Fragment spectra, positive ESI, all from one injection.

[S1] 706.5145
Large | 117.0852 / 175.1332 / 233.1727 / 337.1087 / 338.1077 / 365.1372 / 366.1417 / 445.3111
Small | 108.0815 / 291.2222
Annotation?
Best ion formula, uncertain: C41H73NO6P+. Another ion of the same compound would help confirm this. tR 5.9 min.

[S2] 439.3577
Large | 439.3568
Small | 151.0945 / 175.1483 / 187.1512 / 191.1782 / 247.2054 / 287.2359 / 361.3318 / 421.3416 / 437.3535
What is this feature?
Best ion formula, uncertain: C30H47O2+. (p = 0.78). tR 5.9 min.
Structure candidates for C30H48O3 [M+H-H2O]+, most likely first: Melilotigenin C, CC1(C)CC(O)C2(C)CCC3(C)C(=CCC4C5(C)CCC(=O)C(C)(CO)C5CCC43C)C2C1: 14%; not listed: 86%
Annotated peaks: 175.1483 C13H19+; 191.1782 C14H23+; 247.2054 C17H27O+ loss of C13H20O; 287.2359 C20H31O+ loss of C10H16O; 421.3416 C30H45O+ loss of H2O

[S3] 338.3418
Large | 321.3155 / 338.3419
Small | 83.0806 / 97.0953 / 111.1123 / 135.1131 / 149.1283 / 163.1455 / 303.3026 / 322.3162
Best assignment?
Likely the lipid FA 22:1 amide (C22H43NO, [M+H]+). This scan alone may not settle the call. (p = 0.81). tR 5.9 min.
Annotated peaks: 303.3026 C22H39+ loss of H2O + NH3; 321.3155 C22H41O+ loss of NH3; 338.3419 C22H44NO+ (precursor)

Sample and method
Species: Homo sapiens
Instrument: maXis
Study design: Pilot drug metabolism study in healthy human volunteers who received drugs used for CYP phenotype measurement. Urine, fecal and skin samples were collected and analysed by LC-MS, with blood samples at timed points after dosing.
Material: skin
Clinical group: healthy
Dataset: DrugMetabolism
Keywords: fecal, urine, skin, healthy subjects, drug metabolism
